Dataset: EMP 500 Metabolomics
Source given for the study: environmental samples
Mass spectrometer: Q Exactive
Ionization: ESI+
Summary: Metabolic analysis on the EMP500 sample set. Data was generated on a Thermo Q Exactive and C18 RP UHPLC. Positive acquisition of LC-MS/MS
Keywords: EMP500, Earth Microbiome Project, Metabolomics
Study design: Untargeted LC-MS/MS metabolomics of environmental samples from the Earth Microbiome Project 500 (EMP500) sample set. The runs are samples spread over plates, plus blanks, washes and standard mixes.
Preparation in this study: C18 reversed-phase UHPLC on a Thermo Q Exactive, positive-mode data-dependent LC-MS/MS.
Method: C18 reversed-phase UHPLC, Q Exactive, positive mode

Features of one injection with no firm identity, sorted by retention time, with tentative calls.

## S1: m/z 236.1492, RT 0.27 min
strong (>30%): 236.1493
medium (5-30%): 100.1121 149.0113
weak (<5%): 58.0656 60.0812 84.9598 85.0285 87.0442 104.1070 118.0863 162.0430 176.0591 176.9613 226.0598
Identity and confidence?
Ion formula probably C10H22NO5+. A better scan would help confirm this.
Peak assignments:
- m/z 236.1493 C10H22NO5+ (precursor)
- m/z 118.0863 C5H12NO2+
- m/z 104.1070 C5H14NO+
- m/z 100.1121 C6H14N+
- m/z 87.0442 C4H7O2+
- m/z 85.0285 C4H5O2+
- m/z 60.0812 C3H10N+
- m/z 58.0656 C3H8N+

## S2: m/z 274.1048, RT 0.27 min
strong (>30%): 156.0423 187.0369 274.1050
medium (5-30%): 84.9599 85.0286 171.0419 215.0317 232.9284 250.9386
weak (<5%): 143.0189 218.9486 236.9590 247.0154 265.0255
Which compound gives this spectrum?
Ion formula probably C13H17NNaO4+. This ion alone may not settle the call.
Peak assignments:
- m/z 274.1050 C13H17NNaO4+ (precursor)
- m/z 215.0317 C10H8NaO4+ loss of C3H9N
- m/z 187.0369 C9H8NaO3+ loss of C4H9NO
- m/z 171.0419 C9H8NaO2+
- m/z 156.0423 C8H7NNaO+
- m/z 85.0286 C4H5O2+

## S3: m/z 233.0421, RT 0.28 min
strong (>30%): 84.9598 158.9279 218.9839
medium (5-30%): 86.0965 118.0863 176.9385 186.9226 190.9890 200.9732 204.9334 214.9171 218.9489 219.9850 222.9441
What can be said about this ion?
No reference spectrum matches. Formula: undetermined.

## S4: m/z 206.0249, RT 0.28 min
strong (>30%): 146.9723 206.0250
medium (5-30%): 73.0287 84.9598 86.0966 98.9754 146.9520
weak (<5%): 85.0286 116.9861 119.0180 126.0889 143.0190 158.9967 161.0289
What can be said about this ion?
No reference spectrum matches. Formula: undetermined. Precursor loses C3H9N to 146.9520. Fragments with one fitting formula: 85.0286 C4H5O2+, 73.0287 C3H5O2+.

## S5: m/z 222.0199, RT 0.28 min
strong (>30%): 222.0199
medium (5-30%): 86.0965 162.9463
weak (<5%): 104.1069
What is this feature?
[M+K]+ of C5H13NO4S; best candidate, uncertain: choline sulfate, C[N+](C)(C)CCOS(=O)(=O)[O-]. A better scan would help confirm this.
Ranked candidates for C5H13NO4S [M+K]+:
- choline sulfate, C[N+](C)(C)CCOS(=O)(=O)[O-] (0.68)
- not listed (0.32)
Peak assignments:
- m/z 222.0199 C5H13KNO4S+ (precursor)
- m/z 162.9463 C2H4KO4S+ loss of C3H9N
- m/z 86.0965 C5H12N+

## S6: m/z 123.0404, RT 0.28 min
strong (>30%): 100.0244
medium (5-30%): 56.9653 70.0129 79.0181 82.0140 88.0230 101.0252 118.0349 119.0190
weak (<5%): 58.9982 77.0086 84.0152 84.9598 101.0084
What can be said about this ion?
Probably not a sample metabolite as such: magnesium adduct ion, MgC4H7N2O+.

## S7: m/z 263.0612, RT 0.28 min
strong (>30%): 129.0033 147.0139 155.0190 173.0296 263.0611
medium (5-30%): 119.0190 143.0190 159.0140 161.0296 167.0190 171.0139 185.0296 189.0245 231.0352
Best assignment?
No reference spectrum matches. Formula: undetermined. Precursor loses CH4O to 231.0352.

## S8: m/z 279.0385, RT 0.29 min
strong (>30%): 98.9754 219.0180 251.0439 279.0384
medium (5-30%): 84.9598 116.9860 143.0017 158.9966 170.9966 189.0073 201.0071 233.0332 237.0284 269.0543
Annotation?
Probably not a sample metabolite as such: calcium adduct ion, CaC8H15O8+.

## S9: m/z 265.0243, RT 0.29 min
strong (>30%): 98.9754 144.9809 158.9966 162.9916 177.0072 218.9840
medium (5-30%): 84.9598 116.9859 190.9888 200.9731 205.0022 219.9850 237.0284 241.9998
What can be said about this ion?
Probably not a sample metabolite as such: calcium adduct ion, CaC7H13O8+.

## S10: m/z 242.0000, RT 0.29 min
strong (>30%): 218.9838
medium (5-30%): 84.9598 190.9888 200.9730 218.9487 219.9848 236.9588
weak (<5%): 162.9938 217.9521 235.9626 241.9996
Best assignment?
Reads as inorganic or metal-containing ion.

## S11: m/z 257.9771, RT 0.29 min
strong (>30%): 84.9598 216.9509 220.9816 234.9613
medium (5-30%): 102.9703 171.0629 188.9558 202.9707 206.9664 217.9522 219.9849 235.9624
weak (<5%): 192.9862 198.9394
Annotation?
Reads as inorganic or metal-containing ion.

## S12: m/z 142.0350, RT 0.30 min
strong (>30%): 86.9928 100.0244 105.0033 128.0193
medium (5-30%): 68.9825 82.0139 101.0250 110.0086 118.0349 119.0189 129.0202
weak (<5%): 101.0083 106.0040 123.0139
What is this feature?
Probably not a sample metabolite as such: magnesium adduct ion, MgC4H8NO3+.

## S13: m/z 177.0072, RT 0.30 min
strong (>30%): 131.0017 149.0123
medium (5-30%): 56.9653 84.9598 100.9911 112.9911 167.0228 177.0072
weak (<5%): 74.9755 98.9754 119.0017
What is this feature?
Probably not a sample metabolite as such: calcium adduct ion, CaC4H9O5+.

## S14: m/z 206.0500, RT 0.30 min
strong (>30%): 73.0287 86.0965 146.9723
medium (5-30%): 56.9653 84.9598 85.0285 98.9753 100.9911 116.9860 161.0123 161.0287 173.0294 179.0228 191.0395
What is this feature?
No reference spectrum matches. Formula: undetermined. Precursor loses CH3NO to 161.0287. Fragments with one fitting formula: 86.0965 C5H12N+, 85.0285 C4H5O2+, 73.0287 C3H5O2+.

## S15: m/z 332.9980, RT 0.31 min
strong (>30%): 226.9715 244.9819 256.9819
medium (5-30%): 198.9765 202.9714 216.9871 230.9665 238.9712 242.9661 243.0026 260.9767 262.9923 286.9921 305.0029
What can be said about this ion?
Reads as inorganic or metal-containing ion.

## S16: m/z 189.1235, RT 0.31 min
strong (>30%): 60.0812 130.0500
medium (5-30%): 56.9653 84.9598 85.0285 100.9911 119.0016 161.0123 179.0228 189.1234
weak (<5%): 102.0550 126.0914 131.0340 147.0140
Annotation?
C8H17N2O3+; most likely C8H16N2O3 as [M+H]+. No structure assigned. A better scan would help confirm this.
Ranked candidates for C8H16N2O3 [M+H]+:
- Val-L-Ala, CC(NC(=O)C(N)C(C)C)C(=O)O (0.13)
- Ala-Val, CC(N)C(=O)NC(C(=O)O)C(C)C (0.08)
- not listed (0.79)
Peak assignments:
- m/z 189.1234 C8H17N2O3+ (precursor)
- m/z 130.0500 C5H8NO3+ loss of C3H9N
- m/z 102.0550 C4H8NO2+ loss of C4H9NO
- m/z 85.0285 C4H5O2+
- m/z 60.0812 C3H10N+

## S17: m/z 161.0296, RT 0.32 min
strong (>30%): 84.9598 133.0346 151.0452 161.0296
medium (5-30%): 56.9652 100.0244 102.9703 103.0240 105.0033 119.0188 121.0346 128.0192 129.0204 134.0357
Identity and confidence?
Probably not a sample metabolite as such: magnesium adduct ion, MgC4H9O5+. A better scan would help confirm this.

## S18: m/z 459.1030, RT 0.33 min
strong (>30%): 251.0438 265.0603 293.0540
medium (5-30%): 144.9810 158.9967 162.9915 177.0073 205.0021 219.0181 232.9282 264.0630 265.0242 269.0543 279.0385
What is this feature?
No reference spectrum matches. Formula candidates: C13H25N4O10P2+, score 0.18.

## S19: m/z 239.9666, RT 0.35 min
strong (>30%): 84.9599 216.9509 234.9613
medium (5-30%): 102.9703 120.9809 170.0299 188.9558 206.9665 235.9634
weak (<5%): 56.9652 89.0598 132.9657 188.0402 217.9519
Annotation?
Reads as inorganic or metal-containing ion.

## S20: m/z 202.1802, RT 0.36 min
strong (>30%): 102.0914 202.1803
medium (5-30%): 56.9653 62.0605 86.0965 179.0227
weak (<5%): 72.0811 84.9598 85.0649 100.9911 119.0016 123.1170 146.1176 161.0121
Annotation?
C11H24NO2+; most likely C11H23NO2 as [M+H]+. No structure assigned. A better scan would help confirm this.
Ranked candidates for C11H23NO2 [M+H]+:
- 4-Hydroxy-1-(2-hydroxyethyl)-2,2,6,6-tetramethylpiperidine, CC1(C)CC(O)CC(C)(C)N1CCO (0.39)
- not listed (0.61)
Peak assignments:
- m/z 202.1803 C11H24NO2+ (precursor)
- m/z 123.1170 C9H15+ loss of C2H9NO2
- m/z 102.0914 C5H12NO+
- m/z 86.0965 C5H12N+
- m/z 85.0649 C5H9O+
- m/z 72.0811 C4H10N+
- m/z 62.0605 C2H8NO+

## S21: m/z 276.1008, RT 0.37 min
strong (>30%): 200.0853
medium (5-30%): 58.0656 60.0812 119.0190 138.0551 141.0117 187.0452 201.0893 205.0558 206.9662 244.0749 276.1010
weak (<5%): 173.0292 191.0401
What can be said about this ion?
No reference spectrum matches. Formula candidates: C10H18N3O4S+, score 0.17. Precursor loses CH4O to 244.0749. Fragments with one fitting formula: 60.0812 C3H10N+, 58.0656 C3H8N+.

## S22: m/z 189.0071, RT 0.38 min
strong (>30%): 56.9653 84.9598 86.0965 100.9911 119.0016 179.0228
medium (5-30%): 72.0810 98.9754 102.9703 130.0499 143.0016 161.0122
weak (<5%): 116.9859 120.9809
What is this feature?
Probably not a sample metabolite as such: calcium adduct ion, CaC5H9O5+.

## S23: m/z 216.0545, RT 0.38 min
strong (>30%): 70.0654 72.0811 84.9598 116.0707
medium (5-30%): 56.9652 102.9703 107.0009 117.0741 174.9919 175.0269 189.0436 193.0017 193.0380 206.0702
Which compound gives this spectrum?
Probably not a sample metabolite as such: calcium adduct ion, CaC7H14NO4+.

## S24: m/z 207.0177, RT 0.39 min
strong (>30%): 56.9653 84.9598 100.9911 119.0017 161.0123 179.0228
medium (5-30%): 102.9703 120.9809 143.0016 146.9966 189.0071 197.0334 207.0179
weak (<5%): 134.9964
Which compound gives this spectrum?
Probably not a sample metabolite as such: calcium adduct ion, CaC5H11O6+.

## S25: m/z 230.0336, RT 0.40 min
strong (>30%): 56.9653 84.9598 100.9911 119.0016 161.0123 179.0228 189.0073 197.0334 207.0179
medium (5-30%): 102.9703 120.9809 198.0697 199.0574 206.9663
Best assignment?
Probably not a sample metabolite as such: calcium adduct ion, CaC7H12NO5+.

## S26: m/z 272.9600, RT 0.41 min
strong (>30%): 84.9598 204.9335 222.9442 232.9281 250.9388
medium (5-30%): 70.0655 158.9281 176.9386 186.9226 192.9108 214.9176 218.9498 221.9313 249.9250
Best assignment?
Reads as inorganic or metal-containing ion.

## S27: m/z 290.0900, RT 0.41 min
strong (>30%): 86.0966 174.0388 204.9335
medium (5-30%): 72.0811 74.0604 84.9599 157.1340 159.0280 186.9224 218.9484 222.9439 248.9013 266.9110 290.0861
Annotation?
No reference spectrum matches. Formula: undetermined. Fragments with one fitting formula: 157.1340 C8H17N2O+, 86.0966 C5H12N+, 74.0604 C3H8NO+, 72.0811 C4H10N+.

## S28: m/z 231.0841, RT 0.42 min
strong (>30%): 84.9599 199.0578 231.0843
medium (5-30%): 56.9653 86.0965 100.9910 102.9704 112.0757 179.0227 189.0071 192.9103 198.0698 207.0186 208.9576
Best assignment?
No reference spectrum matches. Formula: undetermined. Precursor loses CH4O to 199.0578.

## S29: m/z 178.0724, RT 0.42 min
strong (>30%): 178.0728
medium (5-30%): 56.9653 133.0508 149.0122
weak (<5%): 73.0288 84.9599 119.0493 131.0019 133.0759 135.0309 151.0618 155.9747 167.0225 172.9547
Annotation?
The ion is C7H8N5O+. A better scan would help confirm this.
